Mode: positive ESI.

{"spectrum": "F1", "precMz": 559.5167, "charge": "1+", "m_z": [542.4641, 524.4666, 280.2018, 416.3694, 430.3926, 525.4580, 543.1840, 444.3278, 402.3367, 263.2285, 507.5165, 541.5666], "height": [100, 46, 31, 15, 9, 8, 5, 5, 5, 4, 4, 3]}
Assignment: Ion formula probably C36H67N2O2+. This scan alone may not settle the call. Much of the strong signal is not assigned to this ion. Elutes at 12.6 min.

{"spectrum": "F2", "precMz": 848.6257, "charge": "1+", "m_z": [117.0905, 115.0751, 175.1329, 233.1730, 458.4871, 814.7111, 504.0836, 431.1099, 369.7096, 170.0058, 265.1864], "height": [100, 27, 23, 10, 5, 5, 5, 4, 4, 4, 4], "label": ["C6H13O2+", "C6H11O2+", "C9H19O3+", "C12H25O4+", "", "", "", "", "", "", ""]}
Assignment: [M+NH4]+ of C42H86O15, probably CC(O)COC(C)COC(C)COC(C)COC(C)COC(C)COC(C)COC(C)COC(C)COC(C)COC(C)COC(C)COC(C)COC(C)CO. Class: Organooxygen compounds. Elutes at 12.6 min.
Possible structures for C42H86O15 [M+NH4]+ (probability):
- CC(O)COC(C)COC(C)COC(C)COC(C)COC(C)COC(C)COC(C)COC(C)COC(C)COC(C)COC(C)COC(C)COC(C)CO, p=0.76
- none of these, p=0.24

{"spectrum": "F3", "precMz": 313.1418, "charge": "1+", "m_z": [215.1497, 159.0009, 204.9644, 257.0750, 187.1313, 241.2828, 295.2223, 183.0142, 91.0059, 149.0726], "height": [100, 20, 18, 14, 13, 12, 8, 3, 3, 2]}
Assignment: Ion formula probably C19H21O4+. This scan alone may not settle the call. Much of the strong signal is not assigned to this ion. Elutes at 12.7 min.

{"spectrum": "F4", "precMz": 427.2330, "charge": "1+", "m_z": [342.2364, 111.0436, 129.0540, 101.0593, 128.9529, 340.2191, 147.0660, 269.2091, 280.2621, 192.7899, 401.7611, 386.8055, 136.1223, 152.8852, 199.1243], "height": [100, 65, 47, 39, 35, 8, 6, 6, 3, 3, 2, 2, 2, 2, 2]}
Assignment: Low-mass fragments fit 147.0660 C7H7N4+, 129.0540 C6H9O3+, 111.0436 C6H7O2+, 101.0593 C5H9O2+. No confident formula. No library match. Elutes at 12.7 min.

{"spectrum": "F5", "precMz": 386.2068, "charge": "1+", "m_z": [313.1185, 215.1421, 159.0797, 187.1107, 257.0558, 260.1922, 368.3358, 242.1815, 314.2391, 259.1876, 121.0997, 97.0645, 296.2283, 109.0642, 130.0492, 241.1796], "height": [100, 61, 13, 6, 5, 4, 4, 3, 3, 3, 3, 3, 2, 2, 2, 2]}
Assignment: Formula candidates: C19H33NO5P+ 0.66. The first would be C19H32NO5P as [M+H]+. Under C19H33NO5P+: peaks explained: 313.1185 C15H22O5P+, 257.0558 C11H14O5P+, 215.1421 C15H19O+, 187.1107 C13H15O+, 159.0797 C11H11O+. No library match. Elutes at 12.8 min.

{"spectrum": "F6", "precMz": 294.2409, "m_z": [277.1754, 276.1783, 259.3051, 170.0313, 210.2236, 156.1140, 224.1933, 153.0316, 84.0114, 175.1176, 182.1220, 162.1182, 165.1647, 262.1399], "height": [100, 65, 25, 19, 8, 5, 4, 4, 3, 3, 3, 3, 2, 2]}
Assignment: The ion is C18H32NO2+. This scan alone may not settle the call. Much of the strong signal is not assigned to this ion. Elutes at 13.0 min.

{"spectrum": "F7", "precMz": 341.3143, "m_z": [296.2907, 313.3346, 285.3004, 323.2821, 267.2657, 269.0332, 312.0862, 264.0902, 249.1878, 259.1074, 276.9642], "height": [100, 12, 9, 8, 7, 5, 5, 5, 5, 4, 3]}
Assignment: Ion formula probably C20H41N2O2+. Much of the strong signal is not assigned to this ion. Elutes at 13.1 min.

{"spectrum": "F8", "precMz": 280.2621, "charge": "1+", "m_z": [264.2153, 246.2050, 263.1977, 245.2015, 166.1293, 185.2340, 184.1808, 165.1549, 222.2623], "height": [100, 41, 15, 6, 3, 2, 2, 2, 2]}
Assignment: The ion is C18H34NO+. This scan alone may not settle the call. Much of the strong signal is not assigned to this ion. Elutes at 13.2 min.

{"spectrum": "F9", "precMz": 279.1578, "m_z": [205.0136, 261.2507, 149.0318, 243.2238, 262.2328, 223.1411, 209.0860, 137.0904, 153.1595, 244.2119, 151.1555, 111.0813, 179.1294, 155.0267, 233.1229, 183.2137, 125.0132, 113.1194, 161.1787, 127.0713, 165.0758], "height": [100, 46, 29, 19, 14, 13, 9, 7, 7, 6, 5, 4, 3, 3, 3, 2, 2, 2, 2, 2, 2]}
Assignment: The ion is C16H23O4+. This scan alone may not settle the call. Much of the strong signal is not assigned to this ion. Elutes at 13.6 min.

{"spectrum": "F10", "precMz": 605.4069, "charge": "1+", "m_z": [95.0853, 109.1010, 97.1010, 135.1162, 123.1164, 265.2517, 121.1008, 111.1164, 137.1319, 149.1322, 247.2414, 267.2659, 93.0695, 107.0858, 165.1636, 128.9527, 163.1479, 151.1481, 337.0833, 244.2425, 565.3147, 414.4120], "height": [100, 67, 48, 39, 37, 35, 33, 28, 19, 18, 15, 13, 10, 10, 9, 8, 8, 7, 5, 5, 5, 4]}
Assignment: Low-mass fragments fit 165.1636 C12H21+, 163.1479 C12H19+, 151.1481 C11H19+, 149.1322 C11H17+, 137.1319 C10H17+, 135.1162 C10H15+, 123.1164 C9H15+, 121.1008 C9H13+, 111.1164 C8H15+, 109.1010 C8H13+, 107.0858 C8H11+, 97.1010 C7H13+, 95.0853 C7H11+, 93.0695 C7H9+. Formula candidates: C41H53N2O2+ 0.09. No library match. Elutes at 13.6 min.

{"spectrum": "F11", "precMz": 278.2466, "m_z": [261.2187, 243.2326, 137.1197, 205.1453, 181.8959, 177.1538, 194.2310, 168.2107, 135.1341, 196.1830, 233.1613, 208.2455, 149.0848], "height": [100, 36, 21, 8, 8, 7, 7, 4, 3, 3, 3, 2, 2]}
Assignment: The ion is C18H32NO+. This scan alone may not settle the call. Elutes at 13.7 min.

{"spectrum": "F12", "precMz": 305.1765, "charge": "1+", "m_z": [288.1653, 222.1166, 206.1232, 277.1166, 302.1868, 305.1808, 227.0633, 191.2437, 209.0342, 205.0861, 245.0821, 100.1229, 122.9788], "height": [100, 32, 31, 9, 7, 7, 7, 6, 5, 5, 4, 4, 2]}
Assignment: The ion is C18H26ClN2+. This scan alone may not settle the call. Much of the strong signal is not assigned to this ion. Elutes at 13.8 min.

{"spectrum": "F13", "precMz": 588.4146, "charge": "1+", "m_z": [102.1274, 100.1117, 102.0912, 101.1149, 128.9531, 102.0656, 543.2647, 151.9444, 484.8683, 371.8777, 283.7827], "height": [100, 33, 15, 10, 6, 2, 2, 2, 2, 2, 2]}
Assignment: Low-mass fragments fit 102.1274 C6H16N+, 102.0912 C5H12NO+, 100.1117 C6H14N+. No confident formula. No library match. Elutes at 13.9 min.

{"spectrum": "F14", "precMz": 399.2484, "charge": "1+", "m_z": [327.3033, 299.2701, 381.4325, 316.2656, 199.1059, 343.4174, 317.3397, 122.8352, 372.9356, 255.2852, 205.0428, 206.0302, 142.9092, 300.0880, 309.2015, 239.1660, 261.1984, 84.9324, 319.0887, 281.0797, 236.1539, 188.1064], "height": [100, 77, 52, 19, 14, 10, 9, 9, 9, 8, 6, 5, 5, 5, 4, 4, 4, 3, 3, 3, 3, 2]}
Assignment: The ion is C18H40O7P+. This scan alone may not settle the call. Much of the strong signal is not assigned to this ion. Elutes at 14.1 min.

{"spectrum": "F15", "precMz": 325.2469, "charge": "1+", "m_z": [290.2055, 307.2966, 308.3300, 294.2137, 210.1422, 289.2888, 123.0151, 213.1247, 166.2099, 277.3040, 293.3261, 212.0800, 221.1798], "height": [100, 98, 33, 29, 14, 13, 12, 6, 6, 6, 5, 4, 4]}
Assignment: Ion formula probably C18H33N2O3+. This scan alone may not settle the call. Elutes at 14.3 min.

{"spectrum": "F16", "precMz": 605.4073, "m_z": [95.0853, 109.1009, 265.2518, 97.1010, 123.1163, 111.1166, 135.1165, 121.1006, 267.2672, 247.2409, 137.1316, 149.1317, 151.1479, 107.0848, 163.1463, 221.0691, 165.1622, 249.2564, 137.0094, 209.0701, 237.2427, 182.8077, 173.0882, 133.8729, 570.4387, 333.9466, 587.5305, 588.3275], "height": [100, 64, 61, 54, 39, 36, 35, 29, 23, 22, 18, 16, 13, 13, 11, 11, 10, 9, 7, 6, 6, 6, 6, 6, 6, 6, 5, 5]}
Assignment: Low-mass fragments fit 151.1479 C11H19+, 149.1317 C11H17+, 137.1316 C10H17+, 135.1165 C10H15+, 123.1163 C9H15+, 121.1006 C9H13+, 111.1166 C8H15+, 109.1009 C8H13+, 107.0848 C8H11+, 97.1010 C7H13+, 95.0853 C7H11+. Formula candidates: C41H53N2O2+ 0.09. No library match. Elutes at 14.8 min.

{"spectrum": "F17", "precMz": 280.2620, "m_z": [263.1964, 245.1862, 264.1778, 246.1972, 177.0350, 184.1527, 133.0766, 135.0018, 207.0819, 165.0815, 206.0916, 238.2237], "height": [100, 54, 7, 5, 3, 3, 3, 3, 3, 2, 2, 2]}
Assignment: The ion is C18H34NO+. This scan alone may not settle the call. Much of the strong signal is not assigned to this ion. Elutes at 15.0 min.

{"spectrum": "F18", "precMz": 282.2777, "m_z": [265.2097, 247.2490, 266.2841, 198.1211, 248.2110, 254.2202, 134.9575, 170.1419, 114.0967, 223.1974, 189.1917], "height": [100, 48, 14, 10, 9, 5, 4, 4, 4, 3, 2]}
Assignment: Ion formula probably C18H36NO+. Much of the strong signal is not assigned to this ion. Elutes at 15.4 min.

{"spectrum": "F19", "precMz": 973.5811, "charge": "1+", "m_z": [375.1707, 431.2331, 319.1084, 487.2960], "height": [100, 38, 12, 6], "label": ["C21H28O4P+", "C25H36O4P+", "C17H20O4P+", ""]}
Assignment: Ion formula probably C58H87O8P2+. Elutes at 15.5 min.
Possible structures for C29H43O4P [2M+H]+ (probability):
- CC(C)(C)c1cc2c(c(C(C)(C)C)c1)OP(=O)(O)Oc1c(cc(C(C)(C)C)cc1C(C)(C)C)C2, p=0.30
- none of these, p=0.70

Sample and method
Organism or sample type: Mus musculus
MS platform: LTQ Orbitrap Velos
Extract: MPLEx chloroform/methanol, lipid phase
Treatment: West Nile virus E218A mutant
Method: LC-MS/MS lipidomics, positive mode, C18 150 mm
Strain: C57BL/6J
Time: 2 days
Material: brain cortex
Title: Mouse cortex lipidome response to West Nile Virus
Tags: omics, lipidomics, WNV
Repository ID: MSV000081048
